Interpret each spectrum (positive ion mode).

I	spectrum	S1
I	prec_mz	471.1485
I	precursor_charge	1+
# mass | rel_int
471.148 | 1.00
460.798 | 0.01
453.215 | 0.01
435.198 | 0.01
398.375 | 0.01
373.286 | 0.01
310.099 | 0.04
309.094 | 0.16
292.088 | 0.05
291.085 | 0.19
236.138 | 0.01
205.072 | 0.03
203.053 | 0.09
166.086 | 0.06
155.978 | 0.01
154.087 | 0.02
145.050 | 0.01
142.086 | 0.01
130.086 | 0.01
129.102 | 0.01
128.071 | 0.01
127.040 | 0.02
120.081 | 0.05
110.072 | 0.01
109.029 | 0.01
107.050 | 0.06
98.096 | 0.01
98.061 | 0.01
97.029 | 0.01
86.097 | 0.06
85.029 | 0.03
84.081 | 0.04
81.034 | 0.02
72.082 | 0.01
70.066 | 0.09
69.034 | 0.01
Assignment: Precursor loses C6H12O6 to 291.085. Fragments with one fitting formula: 154.087 C8H12NO2+, 128.071 C6H10NO2+, 127.040 C6H7O3+, 120.081 C8H10N+, 110.072 C5H8N3+, 109.029 C6H5O2+, 107.050 C7H7O+, 98.061 C5H8NO+, 97.029 C5H5O2+, 86.097 C5H12N+, 85.029 C4H5O2+, 84.081 C5H10N+, 81.034 C5H5O+, 72.082 C4H10N+, 70.066 C4H8N+, 69.034 C4H5O+. Candidate ion formulas, none certain: C17H23N6O10+ 0.15. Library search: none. Elutes at 73 s.

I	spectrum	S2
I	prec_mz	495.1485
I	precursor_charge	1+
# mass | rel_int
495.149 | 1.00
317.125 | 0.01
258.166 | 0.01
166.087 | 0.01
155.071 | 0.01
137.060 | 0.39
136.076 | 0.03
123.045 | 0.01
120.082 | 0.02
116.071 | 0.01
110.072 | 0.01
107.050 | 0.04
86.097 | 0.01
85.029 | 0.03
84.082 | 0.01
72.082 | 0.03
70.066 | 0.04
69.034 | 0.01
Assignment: Fragments with one fitting formula: 136.076 C8H10NO+, 107.050 C7H7O+, 85.029 C4H5O2+, 72.082 C4H10N+, 70.066 C4H8N+. No formula scored well. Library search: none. Elutes at 73 s.

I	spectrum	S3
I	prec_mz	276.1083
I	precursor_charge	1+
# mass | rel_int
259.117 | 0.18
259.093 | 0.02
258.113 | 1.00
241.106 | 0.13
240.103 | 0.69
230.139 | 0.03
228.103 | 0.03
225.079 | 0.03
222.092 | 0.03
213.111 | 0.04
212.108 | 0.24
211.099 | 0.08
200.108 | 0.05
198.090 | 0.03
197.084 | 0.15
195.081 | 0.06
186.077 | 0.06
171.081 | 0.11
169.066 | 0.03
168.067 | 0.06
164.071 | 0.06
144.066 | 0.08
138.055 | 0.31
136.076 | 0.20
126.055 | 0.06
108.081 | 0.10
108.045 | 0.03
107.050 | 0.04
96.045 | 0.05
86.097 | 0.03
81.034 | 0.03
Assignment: The ion is C11H18NO7+. This scan alone may not settle the call. Some main peaks are unassigned, so the spectrum may be mixed. Elutes at 71 s.

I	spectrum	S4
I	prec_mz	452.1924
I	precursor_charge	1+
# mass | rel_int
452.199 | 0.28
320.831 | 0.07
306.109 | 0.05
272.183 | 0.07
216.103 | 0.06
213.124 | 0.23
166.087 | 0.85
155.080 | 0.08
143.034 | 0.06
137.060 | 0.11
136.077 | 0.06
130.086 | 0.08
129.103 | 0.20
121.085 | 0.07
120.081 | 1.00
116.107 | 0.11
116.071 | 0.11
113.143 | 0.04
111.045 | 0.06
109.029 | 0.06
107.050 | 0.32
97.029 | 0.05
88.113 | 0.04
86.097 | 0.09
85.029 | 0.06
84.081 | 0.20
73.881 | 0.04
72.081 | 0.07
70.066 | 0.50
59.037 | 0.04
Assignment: Best ion formula, uncertain: C22H30NO9+. (p = 0.51). Elutes at 74 s.
Peak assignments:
- 70.066 C4H8N+
- 72.081 C4H10N+
- 84.081 C5H10N+
- 85.029 C4H5O2+
- 86.097 C5H12N+
- 88.113 C5H14N+
- 97.029 C5H5O2+
- 107.050 C7H7O+
- 109.029 C6H5O2+
- 111.045 C6H7O2+
- 116.071 C5H10NO2+
- 116.107 C6H14NO+
- 120.081 C8H10N+
- 130.086 C6H12NO2+
- 136.077 C8H10NO+
- 137.060 C8H9O2+
- 143.034 C6H7O4+
- 166.087 C9H12NO2+
- 216.103 C13H14NO2+
- 452.199 precursor

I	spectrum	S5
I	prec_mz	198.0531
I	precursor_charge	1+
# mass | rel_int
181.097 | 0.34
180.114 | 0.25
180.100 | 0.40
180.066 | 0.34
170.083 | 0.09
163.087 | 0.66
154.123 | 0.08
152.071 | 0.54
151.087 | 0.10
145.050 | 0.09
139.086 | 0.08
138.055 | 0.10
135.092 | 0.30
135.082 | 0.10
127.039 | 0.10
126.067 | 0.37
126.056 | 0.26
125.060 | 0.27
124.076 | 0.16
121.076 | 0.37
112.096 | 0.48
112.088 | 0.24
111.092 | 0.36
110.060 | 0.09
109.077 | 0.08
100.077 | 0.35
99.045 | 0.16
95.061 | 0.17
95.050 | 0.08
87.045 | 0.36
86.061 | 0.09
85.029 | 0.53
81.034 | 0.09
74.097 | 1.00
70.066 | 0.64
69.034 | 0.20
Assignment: The ion is C10H9NNaO2+. This ion alone may not settle the call. Some main peaks are unassigned, so the spectrum may be mixed. Elutes at 72 s.

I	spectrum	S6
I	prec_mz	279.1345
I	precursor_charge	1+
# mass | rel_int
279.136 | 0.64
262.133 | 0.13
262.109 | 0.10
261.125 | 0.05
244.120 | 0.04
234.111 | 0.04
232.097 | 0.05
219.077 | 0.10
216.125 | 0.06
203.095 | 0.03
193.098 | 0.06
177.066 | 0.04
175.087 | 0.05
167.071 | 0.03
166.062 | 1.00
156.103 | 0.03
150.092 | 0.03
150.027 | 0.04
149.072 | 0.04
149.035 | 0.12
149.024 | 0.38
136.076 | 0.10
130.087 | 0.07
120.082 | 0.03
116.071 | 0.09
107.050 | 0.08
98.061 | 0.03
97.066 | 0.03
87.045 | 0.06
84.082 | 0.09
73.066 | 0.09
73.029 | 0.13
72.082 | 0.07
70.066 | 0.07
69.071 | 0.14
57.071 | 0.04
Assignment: Best ion formula, uncertain: C14H19N2O4+. Class: Carboxylic acids and derivatives. This scan alone may not settle the call. (p = 0.83). Elutes at 73 s.
Peak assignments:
- 57.071 C4H9+
- 69.071 C5H9+
- 70.066 C4H8N+
- 72.082 C4H10N+
- 73.029 C3H5O2+
- 73.066 C4H9O+
- 84.082 C5H10N+ (loss of C9H9NO4)
- 87.045 C4H7O2+ (loss of C10H12N2O2)
- 107.050 C7H7O+ (loss of C7H12N2O3)
- 116.071 C5H10NO2+ (loss of C9H9NO2)
- 130.087 C6H12NO2+ (loss of C8H7NO2)
- 136.076 C8H10NO+ (loss of C6H9NO3)
- 149.024 C8H5O3+ (loss of C6H14N2O)
- 149.035 C7H5N2O2+ (loss of C7H14O2)
- 175.087 C10H11N2O+ (loss of C4H8O3)
- 193.098 C10H13N2O2+ (loss of C4H6O2)
- 219.077 C11H11N2O3+ (loss of C3H8O)
- 261.125 C14H17N2O3+ (loss of H2O)
- 262.109 C14H16NO4+ (loss of NH3)
- 262.133 C14H18N2O3+•
- 279.136 precursor

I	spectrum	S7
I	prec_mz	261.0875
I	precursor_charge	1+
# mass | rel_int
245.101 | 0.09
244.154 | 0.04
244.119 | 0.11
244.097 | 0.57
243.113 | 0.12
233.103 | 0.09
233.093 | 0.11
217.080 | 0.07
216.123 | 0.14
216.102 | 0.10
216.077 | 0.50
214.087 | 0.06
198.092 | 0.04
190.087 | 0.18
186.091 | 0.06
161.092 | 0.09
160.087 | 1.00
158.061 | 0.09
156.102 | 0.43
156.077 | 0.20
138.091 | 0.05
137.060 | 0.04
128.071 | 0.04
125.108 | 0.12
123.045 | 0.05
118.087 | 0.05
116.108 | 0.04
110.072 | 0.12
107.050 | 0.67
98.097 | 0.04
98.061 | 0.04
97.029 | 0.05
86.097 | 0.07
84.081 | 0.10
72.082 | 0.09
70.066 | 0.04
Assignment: Precursor loses CO to 233.093. Fragments with one fitting formula: 158.061 C10H8NO+, 156.077 C6H10N3O2+, 123.045 C7H7O2+, 110.072 C5H8N3+, 107.050 C7H7O+, 97.029 C5H5O2+. No formula scored well. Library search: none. Elutes at 71 s.

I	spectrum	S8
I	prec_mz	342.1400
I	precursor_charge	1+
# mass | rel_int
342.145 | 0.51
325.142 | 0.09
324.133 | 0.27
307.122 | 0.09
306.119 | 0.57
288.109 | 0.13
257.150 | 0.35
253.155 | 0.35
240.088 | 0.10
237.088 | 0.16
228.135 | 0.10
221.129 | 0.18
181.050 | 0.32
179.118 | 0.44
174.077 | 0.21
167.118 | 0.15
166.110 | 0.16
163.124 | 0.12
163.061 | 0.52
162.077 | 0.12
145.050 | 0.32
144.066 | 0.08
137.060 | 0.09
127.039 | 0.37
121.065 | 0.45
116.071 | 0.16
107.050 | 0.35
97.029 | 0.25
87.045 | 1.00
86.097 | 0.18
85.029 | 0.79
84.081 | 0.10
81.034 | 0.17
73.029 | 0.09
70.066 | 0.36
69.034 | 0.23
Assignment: Precursor loses 2 H2O to 306.119, 3 H2O to 288.109, C6H12O6 to 162.077. Fragments with one fitting formula: 174.077 C7H12NO4+, 166.110 C7H12N5+, 163.124 C10H15N2+, 163.061 C6H11O5+, 162.077 C6H12NO4+, 145.050 C6H9O4+, 144.066 C6H10NO3+, 127.039 C6H7O3+, 121.065 C8H9O+, 116.071 C5H10NO2+, 107.050 C7H7O+, 97.029 C5H5O2+, 87.045 C4H7O2+, 86.097 C5H12N+, 85.029 C4H5O2+, 84.081 C5H10N+, 70.066 C4H8N+, 69.034 C4H5O+. No formula scored well. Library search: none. Elutes at 74 s.

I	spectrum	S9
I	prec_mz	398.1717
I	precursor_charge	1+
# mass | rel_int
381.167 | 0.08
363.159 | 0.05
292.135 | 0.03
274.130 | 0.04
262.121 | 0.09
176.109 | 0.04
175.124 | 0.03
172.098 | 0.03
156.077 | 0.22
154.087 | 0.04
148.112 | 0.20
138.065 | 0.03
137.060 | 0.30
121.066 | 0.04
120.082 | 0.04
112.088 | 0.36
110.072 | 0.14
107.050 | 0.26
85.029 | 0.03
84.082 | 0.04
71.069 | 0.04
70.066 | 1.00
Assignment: Likely formula C21H23N3O5 ([M+H]+, ion C21H24N3O5+). This scan alone may not settle the call. (p = 0.73). Elutes at 74 s.
Peak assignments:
- 70.066 C4H8N+
- 107.050 C7H7O+
- 110.072 C5H8N3+
- 112.088 C5H10N3+
- 120.082 C8H10N+
- 121.066 C8H9O+
- 137.060 C8H9O2+
- 148.112 C10H14N+
- 154.087 C8H12NO2+
- 156.077 C6H10N3O2+
- 262.121 C13H16N3O3+ (loss of C8H8O2)

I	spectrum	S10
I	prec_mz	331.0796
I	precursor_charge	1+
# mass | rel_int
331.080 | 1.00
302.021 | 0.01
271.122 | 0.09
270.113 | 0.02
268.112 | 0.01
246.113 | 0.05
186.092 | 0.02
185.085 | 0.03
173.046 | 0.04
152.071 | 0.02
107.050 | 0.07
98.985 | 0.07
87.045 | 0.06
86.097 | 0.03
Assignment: Fragments with one fitting formula: 173.046 C7H9O5+, 107.050 C7H7O+, 87.045 C4H7O2+, 86.097 C5H12N+. No formula scored well. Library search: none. Elutes at 75 s.

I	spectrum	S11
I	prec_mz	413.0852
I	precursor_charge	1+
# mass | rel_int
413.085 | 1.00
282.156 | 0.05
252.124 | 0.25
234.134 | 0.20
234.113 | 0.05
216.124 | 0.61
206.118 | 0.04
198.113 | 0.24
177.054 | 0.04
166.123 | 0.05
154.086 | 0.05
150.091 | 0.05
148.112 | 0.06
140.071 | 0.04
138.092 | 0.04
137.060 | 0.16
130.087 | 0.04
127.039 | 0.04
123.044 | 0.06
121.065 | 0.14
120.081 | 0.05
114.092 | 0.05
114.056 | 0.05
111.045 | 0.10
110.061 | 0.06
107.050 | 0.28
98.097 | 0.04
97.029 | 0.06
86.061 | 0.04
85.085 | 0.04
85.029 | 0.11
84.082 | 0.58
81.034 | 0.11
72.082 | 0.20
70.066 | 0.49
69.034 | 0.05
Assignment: Fragments with one fitting formula: 166.123 C10H16NO+, 140.071 C7H10NO2+, 138.092 C8H12NO+, 130.087 C6H12NO2+, 127.039 C6H7O3+, 123.044 C7H7O2+, 121.065 C8H9O+, 120.081 C8H10N+, 114.092 C6H12NO+, 114.056 C5H8NO2+, 111.045 C6H7O2+, 110.061 C6H8NO+, 107.050 C7H7O+, 98.097 C6H12N+, 97.029 C5H5O2+, 86.061 C4H8NO+, 85.029 C4H5O2+, 84.082 C5H10N+, 81.034 C5H5O+, 72.082 C4H10N+, 69.034 C4H5O+. No formula scored well. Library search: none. Elutes at 72 s.

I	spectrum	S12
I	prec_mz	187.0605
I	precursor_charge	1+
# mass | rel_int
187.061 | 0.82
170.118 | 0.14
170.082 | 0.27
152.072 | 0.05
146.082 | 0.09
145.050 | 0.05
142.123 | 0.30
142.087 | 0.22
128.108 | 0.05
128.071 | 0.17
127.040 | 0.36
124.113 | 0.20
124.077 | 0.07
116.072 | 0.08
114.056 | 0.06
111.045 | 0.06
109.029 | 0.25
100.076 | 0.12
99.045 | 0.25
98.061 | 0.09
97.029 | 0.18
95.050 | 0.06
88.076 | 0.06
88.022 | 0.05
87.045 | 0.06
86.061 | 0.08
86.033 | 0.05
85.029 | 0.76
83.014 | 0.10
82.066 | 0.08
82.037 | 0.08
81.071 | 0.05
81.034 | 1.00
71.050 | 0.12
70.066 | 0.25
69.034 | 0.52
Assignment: Precursor loses C2H4O2 to 127.040. Fragments with one fitting formula: 152.072 C8H10NO2+, 127.040 C6H7O3+, 124.077 C7H10NO+, 114.056 C5H8NO2+, 111.045 C6H7O2+, 109.029 C6H5O2+, 99.045 C5H7O2+, 97.029 C5H5O2+, 95.050 C6H7O+, 87.045 C4H7O2+, 85.029 C4H5O2+, 83.014 C4H3O2+, 82.066 C5H8N+, 81.034 C5H5O+, 71.050 C4H7O+. No formula scored well. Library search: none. Elutes at 71 s.

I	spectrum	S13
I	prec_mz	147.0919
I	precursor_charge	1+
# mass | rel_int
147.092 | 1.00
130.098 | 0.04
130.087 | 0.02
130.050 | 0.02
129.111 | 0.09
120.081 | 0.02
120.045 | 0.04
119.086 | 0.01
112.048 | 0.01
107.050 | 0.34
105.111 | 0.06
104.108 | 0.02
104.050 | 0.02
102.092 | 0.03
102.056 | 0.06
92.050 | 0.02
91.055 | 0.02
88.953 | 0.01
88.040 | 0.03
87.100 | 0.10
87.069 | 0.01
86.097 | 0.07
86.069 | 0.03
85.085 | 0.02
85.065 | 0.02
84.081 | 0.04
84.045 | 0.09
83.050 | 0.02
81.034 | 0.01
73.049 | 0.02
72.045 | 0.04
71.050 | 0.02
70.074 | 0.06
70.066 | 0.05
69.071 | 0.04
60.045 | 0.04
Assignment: Best ion formula, uncertain: C9H11N2+. This ion alone may not settle the call. Elutes at 72 s.

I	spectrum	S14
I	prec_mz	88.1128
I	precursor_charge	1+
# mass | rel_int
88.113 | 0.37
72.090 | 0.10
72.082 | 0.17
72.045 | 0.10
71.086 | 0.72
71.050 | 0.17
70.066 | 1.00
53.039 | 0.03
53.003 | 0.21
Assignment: Precursor loses NH3 to 71.086. Fragments with one fitting formula: 72.082 C4H10N+, 71.086 C5H11+. No formula scored well. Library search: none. Elutes at 75 s.

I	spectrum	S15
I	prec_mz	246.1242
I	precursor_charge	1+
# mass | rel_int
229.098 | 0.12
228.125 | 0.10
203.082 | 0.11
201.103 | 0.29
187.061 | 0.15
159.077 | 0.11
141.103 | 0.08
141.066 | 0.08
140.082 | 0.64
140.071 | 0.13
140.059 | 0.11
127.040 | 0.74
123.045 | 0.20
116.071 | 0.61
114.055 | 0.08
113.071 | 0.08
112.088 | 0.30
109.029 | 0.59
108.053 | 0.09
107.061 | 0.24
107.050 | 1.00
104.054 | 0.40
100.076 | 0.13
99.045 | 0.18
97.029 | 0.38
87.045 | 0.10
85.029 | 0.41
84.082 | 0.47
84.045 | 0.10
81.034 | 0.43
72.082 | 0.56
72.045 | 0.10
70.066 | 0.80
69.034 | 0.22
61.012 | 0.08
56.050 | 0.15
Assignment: Best ion formula, uncertain: C13H16N3O2+. (p = 0.77). Elutes at 73 s.
Peak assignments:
- 56.050 C3H6N+ (loss of C10H10N2O2)
- 69.034 C4H5O+ (loss of C9H11N3O)
- 70.066 C4H8N+ (loss of C9H8N2O2)
- 72.045 C3H6NO+ (loss of C10H10N2O)
- 72.082 C4H10N+ (loss of C9H6N2O2)
- 81.034 C5H5O+ (loss of C8H11N3O)
- 84.045 C4H6NO+ (loss of C9H10N2O)
- 84.082 C5H10N+ (loss of C8H6N2O2)
- 85.029 C4H5O2+ (loss of C9H11N3)
- 87.045 C4H7O2+ (loss of C9H9N3)
- 97.029 C5H5O2+ (loss of C8H11N3)
- 99.045 C5H7O2+ (loss of C8H9N3)
- 100.076 C5H10NO+ (loss of C8H6N2O)
- 107.050 C7H7O+ (loss of C6H9N3O)
- 107.061 C6H7N2+ (loss of C7H9NO2)
- 109.029 C6H5O2+ (loss of C7H11N3)
- 112.088 C5H10N3+ (loss of C8H6O2)
- 113.071 C5H9N2O+ (loss of C8H7NO)
- 114.055 C5H8NO2+ (loss of C8H8N2)
- 116.071 C5H10NO2+ (loss of C8H6N2)
- 123.045 C7H7O2+ (loss of C6H9N3)
- 140.059 C6H8N2O2+•
- 140.071 C7H10NO2+ (loss of C6H6N2)
- 140.082 C6H10N3O+ (loss of C7H6O)
- 141.066 C6H9N2O2+ (loss of C7H7N)
- 141.103 C7H13N2O+ (loss of C6H3NO)
- 201.103 C12H13N2O+ (loss of CH3NO)
- 203.082 C11H11N2O2+ (loss of C2H5N)
- 229.098 C13H13N2O2+ (loss of NH3)

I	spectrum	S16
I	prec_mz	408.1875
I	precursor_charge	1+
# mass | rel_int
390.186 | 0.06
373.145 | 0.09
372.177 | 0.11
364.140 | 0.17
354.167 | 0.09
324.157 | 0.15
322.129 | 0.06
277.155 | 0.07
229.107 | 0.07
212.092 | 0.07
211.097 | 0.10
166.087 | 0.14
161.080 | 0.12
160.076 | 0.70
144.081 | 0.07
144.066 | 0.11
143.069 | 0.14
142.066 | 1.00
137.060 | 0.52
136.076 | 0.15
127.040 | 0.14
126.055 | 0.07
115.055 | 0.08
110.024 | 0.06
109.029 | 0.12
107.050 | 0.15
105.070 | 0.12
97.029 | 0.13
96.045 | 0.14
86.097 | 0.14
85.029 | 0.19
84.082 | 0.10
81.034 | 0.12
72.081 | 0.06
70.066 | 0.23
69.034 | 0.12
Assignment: Best ion formula, uncertain: C17H30NO10+. This scan alone may not settle the call. (p = 0.84). Elutes at 71 s.
Peak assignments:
- 69.034 C4H5O+
- 81.034 C5H5O+
- 85.029 C4H5O2+
- 97.029 C5H5O2+
- 105.070 C8H9+
- 107.050 C7H7O+
- 109.029 C6H5O2+
- 115.055 C9H7+
- 127.040 C6H7O3+
- 137.060 C8H9O2+
- 160.076 C10H10NO+
- 166.087 C9H12NO2+
- 211.097 C11H15O4+ (loss of C6H15NO6)
- 212.092 C10H14NO4+ (loss of C7H16O6)

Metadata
Sample origin: Cyrtopodium glutiniferum
Acquired on: Q Exactive Plus
Preparation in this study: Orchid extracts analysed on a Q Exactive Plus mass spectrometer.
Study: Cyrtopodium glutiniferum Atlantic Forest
